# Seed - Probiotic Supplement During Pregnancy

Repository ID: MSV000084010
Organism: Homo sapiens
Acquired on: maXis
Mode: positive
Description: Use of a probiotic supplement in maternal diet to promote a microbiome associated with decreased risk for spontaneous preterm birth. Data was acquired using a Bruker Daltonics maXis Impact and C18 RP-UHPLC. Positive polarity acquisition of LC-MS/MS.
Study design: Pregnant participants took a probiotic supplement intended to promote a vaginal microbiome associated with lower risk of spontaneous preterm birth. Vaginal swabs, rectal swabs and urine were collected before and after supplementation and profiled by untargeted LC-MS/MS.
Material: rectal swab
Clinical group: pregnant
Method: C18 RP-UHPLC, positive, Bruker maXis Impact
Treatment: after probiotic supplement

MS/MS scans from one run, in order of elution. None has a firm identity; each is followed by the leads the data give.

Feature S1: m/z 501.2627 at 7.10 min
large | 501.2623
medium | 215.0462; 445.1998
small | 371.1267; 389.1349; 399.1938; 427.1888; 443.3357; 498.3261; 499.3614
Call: Formula candidates: C25H42O8P+ (66% of fragment height). Precursor loses C4H8 to 445.1998.

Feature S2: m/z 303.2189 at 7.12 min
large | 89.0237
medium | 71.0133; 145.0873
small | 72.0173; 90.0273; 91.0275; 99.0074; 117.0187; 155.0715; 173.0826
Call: Ion formula probably C16H31O5+. This scan alone may not settle the call. (p = 0.69).
Chance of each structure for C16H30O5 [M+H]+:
  0.37 dibutyl 2-butoxybutanedioate, CCCCOC(=O)CC(OCCCC)C(=O)OCCCC
  0.06 bis(2-methylpropyl) 2-(2-methylpropoxy)butanedioate, CC(C)COC(=O)CC(OCC(C)C)C(=O)OCC(C)C
  0.57 other
Fragment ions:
  71.0133 C3H3O2+
  89.0237 C3H5O3+
  99.0074 C4H3O3+
  117.0187 C4H5O4+ (loss of C12H26O)
  145.0873 C7H13O3+ (loss of C9H18O2)

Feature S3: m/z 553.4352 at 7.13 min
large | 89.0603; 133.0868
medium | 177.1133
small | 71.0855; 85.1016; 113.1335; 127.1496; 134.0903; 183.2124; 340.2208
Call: Likely formula C29H60O9 ([M+H]+, ion C29H61O9+). Class: Organooxygen compounds. This scan alone may not settle the call. (p = 0.88).
Chance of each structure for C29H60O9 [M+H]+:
  0.29 CCCCCCCCCCCCCOCCOCCOCCOCCOCCOCCOCCOCCO
  0.04 CC(C)CCCCCCCCCCOCCOCCOCCOCCOCCOCCOCCOCCO
  0.67 other
Fragment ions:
  71.0855 C5H11+
  85.1016 C6H13+
  89.0603 C4H9O2+
  113.1335 C8H17+
  127.1496 C9H19+
  133.0868 C6H13O3+
  177.1133 C8H17O4+
  183.2124 C13H27+

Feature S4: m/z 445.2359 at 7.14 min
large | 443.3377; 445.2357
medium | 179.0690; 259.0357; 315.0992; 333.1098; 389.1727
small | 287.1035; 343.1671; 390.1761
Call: Ion formula probably C20H39NaO7P+. This scan alone may not settle the call. (p = 0.85).
Fragment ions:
  259.0357 C8H13NaO6P+ (loss of C12H26O)
  287.1035 C11H21NaO5P+ (loss of C9H18O2)
  315.0992 C12H21NaO6P+ (loss of C8H18O)
  333.1098 C12H23NaO7P+ (loss of C8H16)
  389.1727 C16H31NaO7P+ (loss of C4H8)
  445.2357 C20H39NaO7P+ (precursor)

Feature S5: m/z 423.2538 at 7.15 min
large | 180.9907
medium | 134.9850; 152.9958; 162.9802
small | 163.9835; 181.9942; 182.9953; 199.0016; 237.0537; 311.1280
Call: [M+H]+ of C20H39O7P; best candidate, uncertain: dibutyl 2-dibutoxyphosphorylbutanedioate, CCCCOC(=O)CC(C(=O)OCCCC)P(=O)(OCCCC)OCCCC. Class: Organic phosphonic acids and derivatives. (p = 0.64).
Chance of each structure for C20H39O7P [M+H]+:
  0.64 dibutyl 2-dibutoxyphosphorylbutanedioate, CCCCOC(=O)CC(C(=O)OCCCC)P(=O)(OCCCC)OCCCC
  0.36 other
Fragment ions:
  134.9850 C3H4O4P+
  152.9958 C3H6O5P+
  162.9802 C4H4O5P+
  180.9907 C4H6O6P+
  237.0537 C8H14O6P+ (loss of C12H26O)

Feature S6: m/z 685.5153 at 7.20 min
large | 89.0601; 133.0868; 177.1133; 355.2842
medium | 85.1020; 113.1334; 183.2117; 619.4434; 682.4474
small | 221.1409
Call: Likely formula C35H72O12 ([M+H]+, ion C35H73O12+). This scan alone may not settle the call. (p = 0.70).
Chance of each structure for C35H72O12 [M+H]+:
  0.27 CCCCCCCCCCCCCOCCOCCOCCOCCOCCOCCOCCOCCOCCOCCOCCO
  0.03 CC(C)CCCCCCCCCCOCCOCCOCCOCCOCCOCCOCCOCCOCCOCCOCCO
  0.70 other
Fragment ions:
  85.1020 C6H13+
  89.0601 C4H9O2+
  113.1334 C8H17+
  133.0868 C6H13O3+
  177.1133 C8H17O4+
  183.2117 C13H27+
  221.1409 C10H21O5+
  355.2842 C21H39O4+
  619.4434 C33H63O10+ (loss of C2H10O2)

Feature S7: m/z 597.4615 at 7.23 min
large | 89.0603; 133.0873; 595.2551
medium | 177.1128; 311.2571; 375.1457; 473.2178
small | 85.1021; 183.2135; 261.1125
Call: Likely formula C31H64O10 ([M+H]+, ion C31H65O10+). Class: Organooxygen compounds. This scan alone may not settle the call. (p = 0.76).
Chance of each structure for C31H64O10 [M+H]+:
  0.25 CCCCCCCCCCCCCOCCOCCOCCOCCOCCOCCOCCOCCOCCO
  0.03 CCCCCCCCCCC(C)COCCOCCOCCOCCOCCOCCOCCOCCOCCO
  0.03 CC(C)CCCCCCCCCCOCCOCCOCCOCCOCCOCCOCCOCCOCCO
  0.69 other
Fragment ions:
  85.1021 C6H13+
  89.0603 C4H9O2+
  133.0873 C6H13O3+
  177.1128 C8H17O4+
  311.2571 C19H35O3+

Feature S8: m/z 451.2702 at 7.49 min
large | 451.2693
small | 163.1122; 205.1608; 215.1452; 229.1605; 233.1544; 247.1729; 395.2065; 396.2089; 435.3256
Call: [M+H]+ of C25H38O7; best candidate, uncertain: Laserpitin, CC=C(C)C(=O)OC1CC(C)(O)C(=O)C(OC(=O)C(C)=CC)C2(C)CCC(O)(C(C)C)C12. This scan alone may not settle the call. (p = 0.59).
Chance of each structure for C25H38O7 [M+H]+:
  0.59 Laserpitin, CC=C(C)C(=O)OC1CC(C)(O)C(=O)C(OC(=O)C(C)=CC)C2(C)CCC(O)(C(C)C)C12
  0.41 other
Fragment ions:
  163.1122 C11H15O+
  205.1608 C14H21O+
  215.1452 C15H19O+
  229.1605 C16H21O+
  233.1544 C15H21O2+
  395.2065 C21H31O7+ (loss of C4H8)
  451.2693 C25H39O7+ (precursor)

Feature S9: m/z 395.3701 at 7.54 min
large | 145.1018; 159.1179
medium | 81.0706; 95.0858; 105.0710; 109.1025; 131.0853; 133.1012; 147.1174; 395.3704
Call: Likely formula C29H50O2 ([M+H-2H2O]+, ion C29H47+). Class: Steroids and steroid derivatives. (p = 0.90).
Fragment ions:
  81.0706 C6H9+
  95.0858 C7H11+
  105.0710 C8H9+
  109.1025 C8H13+
  131.0853 C10H11+
  133.1012 C10H13+
  145.1018 C11H13+
  147.1174 C11H15+
  159.1179 C12H15+
  395.3704 C29H47+ (precursor)

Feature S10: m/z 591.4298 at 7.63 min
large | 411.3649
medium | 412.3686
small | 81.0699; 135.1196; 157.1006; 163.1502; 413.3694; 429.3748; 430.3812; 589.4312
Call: Ion formula probably C35H59O7+. This scan alone may not settle the call. (p = 0.66).
Chance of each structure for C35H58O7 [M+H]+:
  0.28 CCC(CCC(C)C1CCC2C3C(=O)C=C4CC(OC5OC(CO)C(O)C(O)C5O)CCC4(C)C3CCC12C)C(C)C
  0.72 other
Fragment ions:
  411.3649 C29H47O+ (loss of C6H12O6)

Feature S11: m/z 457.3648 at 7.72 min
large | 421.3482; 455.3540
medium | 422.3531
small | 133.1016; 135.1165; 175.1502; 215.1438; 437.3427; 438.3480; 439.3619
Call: Ion formula probably C30H49O3+. This scan alone may not settle the call.

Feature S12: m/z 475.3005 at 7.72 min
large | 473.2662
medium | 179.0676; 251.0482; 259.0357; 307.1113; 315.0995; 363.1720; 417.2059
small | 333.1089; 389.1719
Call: Ion formula probably C28H44O4P+. This scan alone may not settle the call. Much of the strong signal is not assigned to this ion.

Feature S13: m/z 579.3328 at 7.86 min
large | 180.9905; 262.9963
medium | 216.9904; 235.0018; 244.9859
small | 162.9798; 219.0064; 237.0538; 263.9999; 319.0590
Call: Ion formula probably C28H52O10P+. This scan alone may not settle the call. (p = 0.64).
Chance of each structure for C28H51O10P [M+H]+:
  0.10 CCCCOC(=O)CC(C(=O)OCCCC)P(=O)(OCCCC)C(CC(=O)OCCCC)C(=O)OCCCC (in silico)
  0.90 other
Fragment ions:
  162.9798 C4H4O5P+
  180.9905 C4H6O6P+
  216.9904 C7H6O6P+
  244.9859 C8H6O7P+

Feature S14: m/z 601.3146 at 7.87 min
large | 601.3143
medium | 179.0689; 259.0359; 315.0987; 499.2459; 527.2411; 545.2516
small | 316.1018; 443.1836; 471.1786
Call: Ion formula probably C28H51NaO10P+. This scan alone may not settle the call. (p = 0.78).
Fragment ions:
  443.1836 C19H33NaO8P+ (loss of C9H18O2)
  471.1786 C20H33NaO9P+ (loss of C8H18O)
  527.2411 C24H41NaO9P+ (loss of C4H10O)
  545.2516 C24H43NaO10P+ (loss of C4H8)
  601.3143 C28H51NaO10P+ (precursor)

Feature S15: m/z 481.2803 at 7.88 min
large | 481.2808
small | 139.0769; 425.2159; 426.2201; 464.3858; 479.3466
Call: Likely formula C24H42O8 ([M+Na]+, ion C24H42NaO8+). Another ion of the same compound would help confirm this. (p = 0.77).
Fragment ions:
  139.0769 C8H11O2+
  425.2159 C20H34NaO8+ (loss of C4H8)
  481.2808 C24H42NaO8+ (precursor)

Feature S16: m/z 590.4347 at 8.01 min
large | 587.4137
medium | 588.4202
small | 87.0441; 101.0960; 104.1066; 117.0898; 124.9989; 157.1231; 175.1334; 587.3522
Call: Fragments with one fitting formula: 104.1066 C5H14NO+, 87.0441 C4H7O2+.

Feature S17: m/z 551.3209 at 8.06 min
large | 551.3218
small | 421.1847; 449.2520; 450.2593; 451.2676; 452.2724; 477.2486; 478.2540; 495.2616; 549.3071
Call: Formula candidates: C30H47O9+ (88% of fragment height). Precursor loses C4H8 to 495.2616.

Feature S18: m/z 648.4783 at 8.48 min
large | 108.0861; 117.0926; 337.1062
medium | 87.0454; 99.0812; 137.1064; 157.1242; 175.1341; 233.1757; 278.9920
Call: Fragments with one fitting formula: 157.1242 C9H17O2+, 87.0454 C4H7O2+.

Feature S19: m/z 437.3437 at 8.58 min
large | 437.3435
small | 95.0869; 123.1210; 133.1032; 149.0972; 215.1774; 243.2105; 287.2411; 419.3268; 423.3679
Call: Ion formula probably C30H45O2+. (p = 0.75).
Fragment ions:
  95.0869 C7H11+
  149.0972 C10H13O+
  215.1774 C16H23+
  243.2105 C18H27+ (loss of C12H18O2)
  419.3268 C30H43O+ (loss of H2O)
  437.3435 C30H45O2+ (precursor)

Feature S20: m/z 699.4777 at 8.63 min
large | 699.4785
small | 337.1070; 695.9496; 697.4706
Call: Ion formula probably C40H68NaO8+. This scan alone may not settle the call.

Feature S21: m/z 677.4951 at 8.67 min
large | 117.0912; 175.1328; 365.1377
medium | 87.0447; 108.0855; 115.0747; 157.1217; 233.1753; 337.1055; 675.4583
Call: Fragments with one fitting formula: 87.0447 C4H7O2+.

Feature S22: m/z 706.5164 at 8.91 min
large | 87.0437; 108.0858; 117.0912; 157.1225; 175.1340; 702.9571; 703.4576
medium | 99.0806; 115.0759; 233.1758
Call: Fragments with one fitting formula: 87.0437 C4H7O2+.

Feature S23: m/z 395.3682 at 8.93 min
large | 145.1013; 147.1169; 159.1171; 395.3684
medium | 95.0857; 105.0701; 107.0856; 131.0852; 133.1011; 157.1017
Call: Ion formula probably C29H47+. Class: Steroids and steroid derivatives. (p = 0.88).
Chance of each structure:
  0.19 Ikshusterol, CCC(CCC(C)C1CCC2C3C(O)C=C4CC(O)CCC4(C)C3CCC12C)C(C)C as [M+H-2H2O]+
  0.04 Stigmast-4-ene-3,6-diol, CCC(CCC(C)C1CCC2C3CC(O)C4=CC(O)CCC4(C)C3CCC12C)C(C)C as [M+H-2H2O]+
  0.04 CCC(CCC(C)C1CCC2C3C=CC4=CC=CCC4(C)C3CCC12C)C(C)C as [M+H]+
  0.73 other
Fragment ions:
  95.0857 C7H11+
  105.0701 C8H9+
  107.0856 C8H11+
  131.0852 C10H11+
  133.1011 C10H13+
  145.1013 C11H13+
  147.1169 C11H15+
  157.1017 C12H13+
  159.1171 C12H15+
  395.3684 C29H47+ (precursor)

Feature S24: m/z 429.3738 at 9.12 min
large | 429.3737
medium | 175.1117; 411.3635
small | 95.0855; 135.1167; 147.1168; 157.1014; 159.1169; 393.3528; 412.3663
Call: Tentatively CCC(CCC(C)C1CCC2C3C(=O)C=C4CC(O)CCC4(C)C3CCC12C)C(C)C or a related isomer (C29H48O2, [M+H]+). Class: Steroids and steroid derivatives. (p = 0.51).
Chance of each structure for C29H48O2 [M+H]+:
  0.24 CCC(CCC(C)C1CCC2C3C(=O)C=C4CC(O)CCC4(C)C3CCC12C)C(C)C
  0.10 6alpha-hydroxystigmast-4-en-3-one, CCC(CCC(C)C1CCC2C3CC(O)C4=CC(=O)CCC4(C)C3CCC12C)C(C)C
  0.05 CCC(CCC(C)C1CCC2C3C(C=O)=C4CC(O)CCC4(C)C3CCC12C)C(C)C
  0.61 other
Fragment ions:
  95.0855 C7H11+
  135.1167 C10H15+
  147.1168 C11H15+
  157.1014 C12H13+
  159.1169 C12H15+
  175.1117 C12H15O+
  393.3528 C29H45+ (loss of 2 H2O)
  411.3635 C29H47O+ (loss of H2O)
  429.3737 C29H49O2+ (precursor)

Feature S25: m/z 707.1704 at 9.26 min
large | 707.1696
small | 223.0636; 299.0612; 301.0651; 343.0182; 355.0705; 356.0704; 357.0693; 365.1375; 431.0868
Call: Reads as siloxane background ion. This scan alone may not settle the call. (p = 0.93)

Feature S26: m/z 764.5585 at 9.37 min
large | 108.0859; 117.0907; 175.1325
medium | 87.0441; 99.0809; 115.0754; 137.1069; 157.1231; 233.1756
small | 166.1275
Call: Ion formula probably C44H79NO7P+. This scan alone may not settle the call. (p = 0.71).
Fragment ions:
  87.0441 C4H7O2+
  99.0809 C6H11O+
  115.0754 C6H11O2+
  117.0907 C6H13O2+
  157.1231 C9H17O2+
  175.1325 C9H19O3+
  233.1756 C12H25O4+

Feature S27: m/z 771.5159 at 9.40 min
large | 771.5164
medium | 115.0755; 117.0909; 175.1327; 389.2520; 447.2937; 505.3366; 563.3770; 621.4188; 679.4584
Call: No annotation.

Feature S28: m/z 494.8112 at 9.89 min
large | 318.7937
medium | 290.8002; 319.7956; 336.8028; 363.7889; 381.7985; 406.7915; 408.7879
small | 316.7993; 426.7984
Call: Reads as inorganic or metal-containing ion. (p = 0.80)

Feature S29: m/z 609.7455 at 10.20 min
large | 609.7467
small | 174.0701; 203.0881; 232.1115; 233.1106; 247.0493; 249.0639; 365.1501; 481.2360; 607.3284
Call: Reads as siloxane background ion. This scan alone may not settle the call. (p = 0.93)

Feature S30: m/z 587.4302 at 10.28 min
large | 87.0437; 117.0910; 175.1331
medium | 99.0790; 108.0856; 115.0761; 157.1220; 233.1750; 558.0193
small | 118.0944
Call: Fragments with one fitting formula: 87.0437 C4H7O2+.
